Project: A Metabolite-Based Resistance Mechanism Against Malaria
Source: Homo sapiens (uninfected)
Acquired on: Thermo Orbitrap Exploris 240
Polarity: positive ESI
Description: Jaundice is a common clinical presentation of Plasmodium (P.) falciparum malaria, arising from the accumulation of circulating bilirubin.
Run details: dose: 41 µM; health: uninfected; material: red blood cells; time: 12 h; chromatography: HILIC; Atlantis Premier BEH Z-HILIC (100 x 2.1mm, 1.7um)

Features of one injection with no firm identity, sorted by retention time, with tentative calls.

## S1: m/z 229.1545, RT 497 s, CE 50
58.0648;988 = C3H8N+ / 60.0809;994 = C3H10N+ / 70.0652;3687 = C4H8N+ / 142.0861;4980 = C7H12NO2+ (loss of C4H9NO) / 169.0540;815 / 229.1549;10000 = precursor
Assignment: Likely formula C11H20N2O3 ([M+H]+, ion C11H21N2O3+). Likely class: Carboxylic acids and derivatives. Estimated probability 0.79.

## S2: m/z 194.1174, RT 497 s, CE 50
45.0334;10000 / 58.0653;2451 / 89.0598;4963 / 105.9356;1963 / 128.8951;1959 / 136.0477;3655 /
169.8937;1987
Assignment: Fragments with one fitting formula: 89.0598 C4H9O2+, 58.0653 C3H8N+, 45.0334 C2H5O+.

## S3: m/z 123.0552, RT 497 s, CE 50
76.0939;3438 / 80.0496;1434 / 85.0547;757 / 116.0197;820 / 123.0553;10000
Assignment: Best ion formula, uncertain: C6H7N2O+.

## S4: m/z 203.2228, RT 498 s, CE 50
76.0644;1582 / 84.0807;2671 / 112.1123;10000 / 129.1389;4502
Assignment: Composition C10H27N4+; not identified further. Much of the strong signal is not assigned to this ion.

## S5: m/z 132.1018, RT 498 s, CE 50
41.0385;234 / 44.0494;927 = C2H6N+ (loss of C4H8O2) / 69.0698;741 = C5H9+ (loss of CH5NO2) / 86.0963;10000 = C5H12N+ (loss of CH2O2) / 87.0167;206 / 132.1017;1475 = precursor
Assignment: [M+H]+ of C6H13NO2; probably Leucine, CC(C)CC(N)C(=O)O or a near isomer. Likely class: Carboxylic acids and derivatives. Estimated probability 0.83.
Possible structures for C6H13NO2 [M+H]+ (probability): 83% Leucine, CC(C)CC(N)C(=O)O | 17% not listed

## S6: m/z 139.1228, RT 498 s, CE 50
42.0338;506 = C2H4N+ (loss of C6H11N) / 70.0650;499 = C4H8N+ (loss of C4H7N) / 74.0862;234 / 92.1101;1052 / 97.0758;414 = C5H9N2+ (loss of C3H6) / 98.0964;1022 = C6H12N+ (loss of C2H3N) /
111.0917;1014 = C6H11N2+ (loss of C2H4) / 119.0263;231 / 121.0400;424 / 124.0997;298 / 139.1229;10000 = precursor
Assignment: Composition C8H15N2+; not identified further. Estimated probability 1.00.

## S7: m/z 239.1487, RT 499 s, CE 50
89.0599;10000 = C4H9O2+ / 149.1027;2739 / 199.2391;2729 / 231.8089;2510
Assignment: [M+H]+ of C10H22O6; best candidate, uncertain: pentaethylene glycol, OCCOCCOCCOCCOCCO. Estimated probability 0.51.
Possible structures for C10H22O6 [M+H]+ (probability): 51% pentaethylene glycol, OCCOCCOCCOCCOCCO | 49% not listed

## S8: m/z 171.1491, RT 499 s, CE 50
46.0652;8110 = C2H8N+ / 72.0445;10000 = C3H6NO+ (loss of C6H13N) / 89.0710;3474 = C3H9N2O+ (loss of C6H10) / 171.1498;5615 = precursor
Assignment: Likely formula C9H18N2O ([M+H]+, ion C9H19N2O+). Likely class: Organic carbonic acids and derivatives. Estimated probability 0.86.
Possible structures for C9H18N2O [M+H]+ (probability): 15% 3-Cyclohexyl-1,1-dimethylurea, CN(C)C(=O)NC1CCCCC1 | 85% not listed

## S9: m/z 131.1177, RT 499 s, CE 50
41.0029;651 = C2HO+ (loss of C4H14N2) / 70.0653;729 = C4H8N+ (loss of C2H7NO) / 88.0753;1769 = C4H10NO+ (loss of C2H5N) / 131.1178;10000 = precursor
Assignment: Likely formula C6H14N2O ([M+H]+, ion C6H15N2O+). Estimated probability 0.82.
Possible structures for C6H14N2O [M+H]+ (probability): 10% 1-Piperazineethanol, OCCN1CCNCC1 | 90% not listed

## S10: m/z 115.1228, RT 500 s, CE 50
55.0543;2046 = C4H7+ (loss of C2H8N2) / 70.0652;1259 = C4H8N+ (loss of C2H7N) / 72.0808;10000 = C4H10N+ (loss of C2H5N) / 75.9034;546 / 97.0267;493 / 115.1234;693 = precursor
Assignment: Likely formula C6H14N2 ([M+H]+, ion C6H15N2+). Estimated probability 0.74.
Possible structures for C6H14N2 [M+H]+ (probability): 5% 2,4,5-trimethylimidazolidine, CC1NC(C)C(C)N1 | 4% 2-methyl-1,3-diazepane, CC1NCCCCN1 | 4% N'-ethenylbutane-1,4-diamine, C=CNCCCCN | 3% 2-(aziridin-1-yl)-2-methylpropan-1-amine, CC(C)(CN)N1CC1 | 84% not listed

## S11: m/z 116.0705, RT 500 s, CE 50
70.0651;10000 = C4H8N+ (loss of CH2O2) / 72.0810;565 = C4H10N+ (loss of CO2) / 98.0964;576 / 116.0706;2025 = precursor
Assignment: Likely formula C5H9NO2 ([M+H]+, ion C5H10NO2+). Likely class: Carboxylic acids and derivatives. Estimated probability 0.81.
Possible structures for C5H9NO2 [M+H]+ (probability): 37% Proline, O=C(O)C1CCCN1 | 4% Allylglycine, C=CCC(N)C(=O)O | 59% not listed

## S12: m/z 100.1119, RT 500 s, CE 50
55.0543;3557 = C4H7+ (loss of C2H7N) / 60.9479;1775 / 72.0808;3496 = C4H10N+ (loss of C2H4) / 100.1120;10000 = precursor
Assignment: Likely formula C6H13N ([M+H]+, ion C6H14N+). Estimated probability 0.74.
Possible structures for C6H13N [M+H]+ (probability): 15% 1,2,3-trimethylcyclopropan-1-amine, CC1C(C)C1(C)N | 6% N-ethylbut-3-en-2-amine, C=CC(C)NCC | 5% N-ethylbut-1-en-2-amine, C=C(CC)NCC | 74% not listed

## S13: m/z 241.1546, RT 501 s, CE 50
57.0573;637 / 58.0651;1899 = C3H8N+ / 84.0807;903 = C5H10N+ / 128.1065;677 = C7H14NO+ / 241.1550;10000 = precursor
Assignment: Likely formula C12H20N2O3 ([M+H]+, ion C12H21N2O3+). Estimated probability 0.72.

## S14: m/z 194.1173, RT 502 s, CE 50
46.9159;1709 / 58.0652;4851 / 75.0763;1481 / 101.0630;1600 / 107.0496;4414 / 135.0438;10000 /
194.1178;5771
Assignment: Losses from the precursor: C3H9N to 135.0438. Fragments with one fitting formula: 58.0652 C3H8N+.

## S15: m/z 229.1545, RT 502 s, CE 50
70.0650;7129 = C4H8N+ / 142.0868;8081 = C7H12NO2+ (loss of C4H9NO) / 229.1544;10000 = precursor
Assignment: Best ion formula, uncertain: C11H21N2O3+. Likely class: Carboxylic acids and derivatives. Estimated probability 0.78.

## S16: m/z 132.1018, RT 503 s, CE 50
44.0495;1072 = C2H6N+ (loss of C4H8O2) / 69.0700;806 = C5H9+ (loss of CH5NO2) / 86.0964;10000 = C5H12N+ (loss of CH2O2) / 132.1024;1190 = precursor
Assignment: [M+H]+ of C6H13NO2; probably Leucine, CC(C)CC(N)C(=O)O or a near isomer. Likely class: Carboxylic acids and derivatives. Estimated probability 0.82.
Possible structures for C6H13NO2 [M+H]+ (probability): 82% Leucine, CC(C)CC(N)C(=O)O | 18% not listed

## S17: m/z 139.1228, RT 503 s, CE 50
70.0650;463 = C4H8N+ (loss of C4H7N) / 83.8836;418 / 92.1105;1626 / 98.0966;990 = C6H12N+ (loss of C2H3N) / 111.0919;1188 = C6H11N2+ (loss of C2H4) / 139.1230;10000 = precursor
Assignment: Composition C8H15N2+; not identified further. Estimated probability 0.99.

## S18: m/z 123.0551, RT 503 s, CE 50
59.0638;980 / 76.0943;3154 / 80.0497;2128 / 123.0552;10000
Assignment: Best ion formula, uncertain: C6H7N2O+.

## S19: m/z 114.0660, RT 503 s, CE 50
44.0494;9878 = C2H6N+ (loss of C2H2N2O) / 72.0809;2166 / 86.0598;906 / 86.0716;1237 = C3H8N3+ (loss of CO) / 114.0664;10000 = precursor
Assignment: [M+H]+ of C4H7N3O, probably Creatinine, CN1CC(=O)NC1=N. Likely class: Carboxylic acids and derivatives. Estimated probability 0.87.
Possible structures for C4H7N3O [M+H]+ (probability): 87% Creatinine, CN1CC(=O)NC1=N | 13% not listed

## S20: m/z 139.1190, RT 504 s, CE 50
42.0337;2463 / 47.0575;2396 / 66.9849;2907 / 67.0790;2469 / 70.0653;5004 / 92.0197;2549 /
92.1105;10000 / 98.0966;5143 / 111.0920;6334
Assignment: The ion at 70.0653 would be the monomer if this is a proton-bound dimer. The spectrum may be mixed.

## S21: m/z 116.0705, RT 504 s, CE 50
70.0651;10000 = C4H8N+ (loss of CH2O2) / 72.0809;972 = C4H10N+ (loss of CO2) / 94.0230;321 / 98.0969;649 / 116.0706;3054 = precursor
Assignment: Likely formula C5H9NO2 ([M+H]+, ion C5H10NO2+). Likely class: Carboxylic acids and derivatives. Estimated probability 0.83.
Possible structures for C5H9NO2 [M+H]+ (probability): 37% Proline, O=C(O)C1CCCN1 | 4% Allylglycine, C=CCC(N)C(=O)O | 59% not listed

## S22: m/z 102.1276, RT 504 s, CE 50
46.0651;753 = C2H8N+ (loss of C4H8) / 58.0651;954 = C3H8N+ (loss of C3H8) / 74.0965;1226 = C4H12N+ (loss of C2H4) / 102.1277;10000 = precursor
Assignment: [M+H]+ of C6H15N, probably Triethylamine, CCN(CC)CC. Likely class: Organonitrogen compounds. Estimated probability 0.71.
Possible structures for C6H15N [M+H]+ (probability): 71% Triethylamine, CCN(CC)CC | 29% not listed
